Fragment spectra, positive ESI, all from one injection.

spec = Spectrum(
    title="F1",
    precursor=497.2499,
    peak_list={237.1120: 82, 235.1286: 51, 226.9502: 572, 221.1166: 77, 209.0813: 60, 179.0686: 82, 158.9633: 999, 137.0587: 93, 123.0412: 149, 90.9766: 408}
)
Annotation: Likely magnesium adduct ion: MgC18H39N3O11+. It comes off at 12.6 min.

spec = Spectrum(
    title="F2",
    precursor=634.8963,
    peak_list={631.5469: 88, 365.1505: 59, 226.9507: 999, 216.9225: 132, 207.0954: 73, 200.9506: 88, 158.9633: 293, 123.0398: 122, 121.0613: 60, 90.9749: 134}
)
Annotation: Reads as inorganic or metal-containing ion. It comes off at 11.3 min.

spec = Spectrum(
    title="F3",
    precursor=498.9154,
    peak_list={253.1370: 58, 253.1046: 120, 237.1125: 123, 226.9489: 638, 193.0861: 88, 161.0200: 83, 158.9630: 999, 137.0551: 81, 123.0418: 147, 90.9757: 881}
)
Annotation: Reads as inorganic or metal-containing ion. It comes off at 12.0 min.

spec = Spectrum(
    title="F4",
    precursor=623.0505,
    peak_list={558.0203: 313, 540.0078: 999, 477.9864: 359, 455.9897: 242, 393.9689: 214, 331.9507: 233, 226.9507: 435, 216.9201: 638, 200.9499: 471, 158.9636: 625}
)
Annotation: Reads as inorganic or metal-containing ion. This scan alone may not settle the call. It comes off at 13.1 min.

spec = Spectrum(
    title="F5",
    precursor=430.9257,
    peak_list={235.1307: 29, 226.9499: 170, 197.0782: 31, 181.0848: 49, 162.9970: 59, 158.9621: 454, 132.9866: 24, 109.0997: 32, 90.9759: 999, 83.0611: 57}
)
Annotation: Reads as inorganic or metal-containing ion. It comes off at 11.9 min.

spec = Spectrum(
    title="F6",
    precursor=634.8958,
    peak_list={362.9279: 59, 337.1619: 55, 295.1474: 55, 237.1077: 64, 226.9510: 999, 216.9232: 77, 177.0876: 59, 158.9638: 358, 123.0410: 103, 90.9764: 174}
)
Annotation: Reads as inorganic or metal-containing ion. It comes off at 11.6 min.

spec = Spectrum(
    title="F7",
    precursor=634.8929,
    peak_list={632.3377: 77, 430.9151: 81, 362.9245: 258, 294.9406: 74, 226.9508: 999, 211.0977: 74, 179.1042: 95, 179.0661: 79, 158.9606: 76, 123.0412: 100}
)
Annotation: Reads as inorganic or metal-containing ion. It comes off at 11.1 min.

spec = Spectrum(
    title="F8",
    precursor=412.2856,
    peak_list={397.3053: 165, 358.2851: 344, 357.2778: (999, "C24H37O2+ loss of C2HNO"), 247.1662: (81, "C16H23O2+"), 235.1655: 77, 229.1953: (103, "C17H25+"), 201.1637: (85, "C15H21+"), 175.1474: (121, "C13H19+"), 161.1289: 83, 135.1150: (181, "C10H15+")}
)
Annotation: Tentative composition C26H38NO3+. This ion alone may not settle the call. It comes off at 6.3 min.

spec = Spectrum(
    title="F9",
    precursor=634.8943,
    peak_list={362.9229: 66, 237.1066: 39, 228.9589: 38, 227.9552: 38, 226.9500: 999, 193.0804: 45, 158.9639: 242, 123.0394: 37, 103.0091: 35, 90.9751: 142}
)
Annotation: Reads as inorganic or metal-containing ion. It comes off at 12.7 min.

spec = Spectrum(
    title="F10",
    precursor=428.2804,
    peak_list={414.3370: 269, 373.2742: (133, "C24H37O3+ loss of C2HNO"), 370.2050: (103, "C22H28NO4+ loss of C4H10"), 357.2928: 71, 356.2632: 213, 355.2631: (999, "C24H35O2+ loss of C2H3NO2"), 337.2565: 127, 166.0846: (94, "C9H12NO2+"), 161.1357: 69, 107.0882: 71}
)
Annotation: Tentative composition C26H38NO4+. This ion alone may not settle the call. It comes off at 4.9 min.

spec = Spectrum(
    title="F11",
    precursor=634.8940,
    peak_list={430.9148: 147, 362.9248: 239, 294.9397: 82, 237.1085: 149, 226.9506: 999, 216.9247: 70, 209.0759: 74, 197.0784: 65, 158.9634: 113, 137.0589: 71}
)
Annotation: Reads as inorganic or metal-containing ion. This scan alone may not settle the call. It comes off at 11.1 min.

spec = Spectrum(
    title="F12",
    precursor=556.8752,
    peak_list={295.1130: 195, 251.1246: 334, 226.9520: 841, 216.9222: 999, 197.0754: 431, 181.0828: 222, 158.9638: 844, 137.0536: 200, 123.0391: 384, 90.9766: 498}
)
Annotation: Reads as inorganic or metal-containing ion. This scan alone may not settle the call. It comes off at 10.9 min.

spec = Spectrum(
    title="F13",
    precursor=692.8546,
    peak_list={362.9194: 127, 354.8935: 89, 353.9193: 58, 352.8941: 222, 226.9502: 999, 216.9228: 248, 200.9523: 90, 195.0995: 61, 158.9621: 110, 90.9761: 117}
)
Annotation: Reads as inorganic or metal-containing ion. It comes off at 12.4 min.

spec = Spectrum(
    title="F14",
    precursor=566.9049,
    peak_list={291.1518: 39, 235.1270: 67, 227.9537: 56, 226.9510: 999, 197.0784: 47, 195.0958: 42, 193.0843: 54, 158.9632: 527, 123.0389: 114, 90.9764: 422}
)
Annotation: Reads as inorganic or metal-containing ion. It comes off at 12.8 min.

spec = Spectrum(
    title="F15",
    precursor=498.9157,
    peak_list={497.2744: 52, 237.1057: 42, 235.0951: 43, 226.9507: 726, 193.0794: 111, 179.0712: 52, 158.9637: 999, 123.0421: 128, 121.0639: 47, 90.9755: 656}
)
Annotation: Reads as inorganic or metal-containing ion. It comes off at 13.0 min.

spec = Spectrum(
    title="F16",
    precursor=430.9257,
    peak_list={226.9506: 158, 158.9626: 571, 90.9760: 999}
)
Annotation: Reads as inorganic or metal-containing ion. It comes off at 13.2 min.

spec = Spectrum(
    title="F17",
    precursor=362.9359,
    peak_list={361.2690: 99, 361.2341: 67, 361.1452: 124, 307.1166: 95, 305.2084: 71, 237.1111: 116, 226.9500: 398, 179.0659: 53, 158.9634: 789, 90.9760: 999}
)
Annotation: Reads as inorganic or metal-containing ion. It comes off at 11.2 min.

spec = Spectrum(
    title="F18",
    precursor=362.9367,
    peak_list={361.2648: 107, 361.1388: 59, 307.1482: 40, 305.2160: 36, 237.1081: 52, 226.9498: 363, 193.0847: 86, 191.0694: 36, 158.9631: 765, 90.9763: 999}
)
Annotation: Reads as inorganic or metal-containing ion. It comes off at 12.7 min.

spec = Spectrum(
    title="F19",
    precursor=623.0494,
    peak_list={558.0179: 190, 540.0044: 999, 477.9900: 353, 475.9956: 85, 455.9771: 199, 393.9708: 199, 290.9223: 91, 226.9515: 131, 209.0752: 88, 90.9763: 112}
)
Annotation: Reads as inorganic or metal-containing ion. This scan alone may not settle the call. It comes off at 10.2 min.

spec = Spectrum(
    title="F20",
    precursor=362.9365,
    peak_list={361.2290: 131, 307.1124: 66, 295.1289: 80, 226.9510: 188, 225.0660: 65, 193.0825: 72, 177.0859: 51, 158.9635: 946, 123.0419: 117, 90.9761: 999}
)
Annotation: Reads as inorganic or metal-containing ion. This scan alone may not settle the call. It comes off at 12.2 min.

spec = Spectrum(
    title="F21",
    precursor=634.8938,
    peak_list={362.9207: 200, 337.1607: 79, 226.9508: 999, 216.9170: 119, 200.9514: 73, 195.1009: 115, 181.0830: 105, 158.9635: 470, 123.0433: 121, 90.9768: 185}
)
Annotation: Reads as inorganic or metal-containing ion. It comes off at 11.7 min.

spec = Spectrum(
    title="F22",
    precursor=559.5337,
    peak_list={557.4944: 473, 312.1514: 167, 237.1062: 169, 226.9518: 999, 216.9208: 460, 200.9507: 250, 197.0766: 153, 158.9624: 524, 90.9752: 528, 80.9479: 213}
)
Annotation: Reads as inorganic or metal-containing ion. It comes off at 10.8 min.

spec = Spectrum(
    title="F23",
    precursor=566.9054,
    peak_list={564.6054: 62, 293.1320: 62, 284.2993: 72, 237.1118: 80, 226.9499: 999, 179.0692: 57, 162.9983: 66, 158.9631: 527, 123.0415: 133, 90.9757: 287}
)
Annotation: Reads as inorganic or metal-containing ion. It comes off at 12.3 min.

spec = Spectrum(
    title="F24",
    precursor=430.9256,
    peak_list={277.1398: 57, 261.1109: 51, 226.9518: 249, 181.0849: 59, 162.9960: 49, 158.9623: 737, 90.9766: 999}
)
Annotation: Reads as inorganic or metal-containing ion. It comes off at 11.3 min.

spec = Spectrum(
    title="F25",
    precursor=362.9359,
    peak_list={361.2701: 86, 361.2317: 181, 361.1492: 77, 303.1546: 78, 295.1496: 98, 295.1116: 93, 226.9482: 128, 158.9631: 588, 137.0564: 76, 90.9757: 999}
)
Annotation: Reads as inorganic or metal-containing ion. It comes off at 10.6 min.

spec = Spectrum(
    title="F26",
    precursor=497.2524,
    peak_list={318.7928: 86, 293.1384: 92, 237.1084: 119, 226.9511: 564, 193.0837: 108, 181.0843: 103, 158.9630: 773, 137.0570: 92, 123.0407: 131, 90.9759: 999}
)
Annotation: Likely magnesium adduct ion: MgC18H39N3O11+. It comes off at 12.3 min.

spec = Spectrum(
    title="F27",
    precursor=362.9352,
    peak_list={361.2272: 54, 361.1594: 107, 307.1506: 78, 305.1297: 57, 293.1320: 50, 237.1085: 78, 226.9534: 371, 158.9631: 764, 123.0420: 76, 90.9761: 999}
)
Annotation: Likely salt cluster ion: C2H9O10SNa6+. It comes off at 11.7 min.

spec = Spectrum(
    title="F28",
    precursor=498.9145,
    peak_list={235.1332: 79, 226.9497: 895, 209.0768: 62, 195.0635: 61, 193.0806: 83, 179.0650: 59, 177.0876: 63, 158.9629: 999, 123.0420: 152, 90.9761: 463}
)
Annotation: Reads as inorganic or metal-containing ion. It comes off at 12.5 min.

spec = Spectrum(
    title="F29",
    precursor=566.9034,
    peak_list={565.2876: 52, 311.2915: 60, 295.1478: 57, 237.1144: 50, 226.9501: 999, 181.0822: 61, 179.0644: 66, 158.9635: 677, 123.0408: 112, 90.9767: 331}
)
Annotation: Reads as inorganic or metal-containing ion. It comes off at 11.8 min.

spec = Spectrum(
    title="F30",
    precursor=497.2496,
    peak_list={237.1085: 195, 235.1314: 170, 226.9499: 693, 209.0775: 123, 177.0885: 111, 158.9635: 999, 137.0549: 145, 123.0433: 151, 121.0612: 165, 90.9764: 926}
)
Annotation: Likely magnesium adduct ion: MgC18H39N3O11+. It comes off at 11.9 min.

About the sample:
Species: Homo sapiens
Instrument: maXis
Material: feces
Clinical group: healthy
Project: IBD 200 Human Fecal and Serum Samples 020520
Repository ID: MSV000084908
